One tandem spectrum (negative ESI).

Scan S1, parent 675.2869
59.0138	8	C2H3O2-
61.9882	4
71.0138	4
85.0294	2
89.0245	4
117.0346	21	C8H5O-
119.0499	6	C8H7O-
145.0295	100	C9H5O2-
146.0331	5
161.0453	3
163.0401	16	C9H7O3-
179.0560	16	C6H11O6-
187.0400	5	C11H7O3-
265.0711	3
325.0926	33
326.0954	2
Ion C31H47O16-, likely [M-H]- of C31H48O16; structure open. CE 27.5.

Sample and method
Source given for the study: Arundina graminifolia
Mass spectrometer: Q Exactive
Title: Reference metabolome of Arundina graminifolia, several tissues, redundant spectra removed
